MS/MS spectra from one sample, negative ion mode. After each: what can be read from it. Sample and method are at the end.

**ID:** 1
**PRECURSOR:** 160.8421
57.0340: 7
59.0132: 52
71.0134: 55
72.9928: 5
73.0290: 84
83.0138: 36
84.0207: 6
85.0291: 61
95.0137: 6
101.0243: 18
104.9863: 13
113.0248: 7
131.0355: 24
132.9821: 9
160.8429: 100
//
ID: No formula scored well. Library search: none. The spectrum may be mixed. Eluted at 9.7 min. CE 40.

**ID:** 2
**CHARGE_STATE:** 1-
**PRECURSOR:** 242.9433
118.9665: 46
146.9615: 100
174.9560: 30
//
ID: Likely inorganic or metal-containing ion. This scan alone may not settle the call. Eluted at 9.7 min. CE 40.

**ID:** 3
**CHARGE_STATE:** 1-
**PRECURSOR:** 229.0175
68.9954: 58
79.9571: 14
91.9508: 10
99.0454: 9 C5H7O2-
112.9855: 89
134.0377: 100 C8H6O2-•
149.0611: 47 C9H9O2- loss of SO3
//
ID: Ion C9H9O5S-, likely [M-H]- of C9H10O5S; structure open. This scan alone may not settle the call. The spectrum may be mixed. Eluted at 9.6 min. CE 40.
Structure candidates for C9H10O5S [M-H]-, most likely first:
- 4-vinylguaiacol sulfate, C=Cc1ccc(OS(=O)(=O)O)c(OC)c1: 0.44
- none of these: 0.56

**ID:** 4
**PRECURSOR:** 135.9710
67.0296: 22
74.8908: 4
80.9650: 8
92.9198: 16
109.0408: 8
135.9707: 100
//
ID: Ion C2H2NO4S-, likely [M-H]- of C2H3NO4S; structure open. Eluted at 9.7 min. CE 40.

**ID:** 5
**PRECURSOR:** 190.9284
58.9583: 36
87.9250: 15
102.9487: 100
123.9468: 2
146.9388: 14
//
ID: Likely inorganic or metal-containing ion. Eluted at 9.7 min. CE 40.

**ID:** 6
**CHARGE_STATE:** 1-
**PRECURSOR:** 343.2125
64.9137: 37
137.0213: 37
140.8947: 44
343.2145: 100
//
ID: Tentative composition C18H31O6-. This scan alone may not settle the call. Much of the strong signal is not assigned to this ion. Eluted at 9.7 min. CE 40.

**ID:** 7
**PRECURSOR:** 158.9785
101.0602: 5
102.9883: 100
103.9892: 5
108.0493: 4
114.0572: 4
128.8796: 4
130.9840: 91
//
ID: Reads as magnesium adduct ion (MgC3H3O6-). This scan alone may not settle the call. Eluted at 9.5 min. CE 40.

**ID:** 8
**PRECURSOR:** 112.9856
68.9952: 100 CF3- loss of CO2
112.9855: 3 C2F3O2- precursor
//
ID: [M-H]- of C2HF3O2, probably Trifluoroacetic acid, O=C(O)C(F)(F)F. Likely class: Carboxylic acids and derivatives. Eluted at 9.6 min. CE 40.
Structure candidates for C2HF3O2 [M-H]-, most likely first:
- Trifluoroacetic acid, O=C(O)C(F)(F)F: 0.81
- none of these: 0.19

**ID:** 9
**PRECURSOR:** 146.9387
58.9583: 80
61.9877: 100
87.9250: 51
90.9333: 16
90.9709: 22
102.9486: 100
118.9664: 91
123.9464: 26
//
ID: Likely inorganic or metal-containing ion. Eluted at 9.7 min. CE 40.

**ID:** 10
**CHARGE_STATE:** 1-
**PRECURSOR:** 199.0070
61.9878: 2
68.9950: 2
79.9570: 8
98.9571: 2
99.0086: 8 C4H3O3- loss of C4H4OS
103.9766: 3
112.9235: 2
114.9519: 9
119.0503: 100 C8H7O- loss of SO3
142.9472: 2
155.1076: 4
175.0030: 2
199.0082: 20 C8H7O4S- precursor
//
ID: Tentative composition C8H7O4S-. Another ion of the same compound would help confirm this. Eluted at 9.7 min. CE 40.

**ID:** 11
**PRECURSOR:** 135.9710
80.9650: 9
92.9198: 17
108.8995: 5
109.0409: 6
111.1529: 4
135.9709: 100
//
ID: Tentative composition C2H2NO4S-. This scan alone may not settle the call. Eluted at 9.5 min. CE 40.

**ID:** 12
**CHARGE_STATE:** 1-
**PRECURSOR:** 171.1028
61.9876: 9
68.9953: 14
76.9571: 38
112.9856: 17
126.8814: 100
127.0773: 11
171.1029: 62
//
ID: Tentative composition C9H15O3-. The call may need more than this one scan. Much of the strong signal is not assigned to this ion. The spectrum may be mixed. Eluted at 9.7 min. CE 40.

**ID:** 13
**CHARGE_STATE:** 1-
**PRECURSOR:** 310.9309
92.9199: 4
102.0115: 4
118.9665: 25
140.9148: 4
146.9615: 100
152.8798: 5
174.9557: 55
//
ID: Likely inorganic or metal-containing ion. This scan alone may not settle the call. Eluted at 9.7 min. CE 40.

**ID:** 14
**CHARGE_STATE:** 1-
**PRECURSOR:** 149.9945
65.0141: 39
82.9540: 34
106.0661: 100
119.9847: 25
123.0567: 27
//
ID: Precursor loses CH2O to 119.9847. No formula scored well. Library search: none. Eluted at 9.6 min. CE 40.

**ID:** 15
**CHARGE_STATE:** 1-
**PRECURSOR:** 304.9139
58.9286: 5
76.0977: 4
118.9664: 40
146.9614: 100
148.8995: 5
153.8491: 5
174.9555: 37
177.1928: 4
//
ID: Likely inorganic or metal-containing ion. Eluted at 9.6 min. CE 40.

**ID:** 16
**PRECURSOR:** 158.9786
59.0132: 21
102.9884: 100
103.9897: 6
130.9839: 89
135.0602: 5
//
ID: Reads as magnesium adduct ion (MgC3H3O6-). This scan alone may not settle the call. Eluted at 9.7 min. CE 40.

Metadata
Organism: Canis lupus familiaris
Acquired on: Thermo Q Exactive Orbitrap
Study design: Serum metabolomes of diabetic dogs were compared with breed-matched healthy control dogs to test whether they resemble human type 1 diabetes. Untargeted LC-MS was run in positive and negative ion modes.
Material: serum
Run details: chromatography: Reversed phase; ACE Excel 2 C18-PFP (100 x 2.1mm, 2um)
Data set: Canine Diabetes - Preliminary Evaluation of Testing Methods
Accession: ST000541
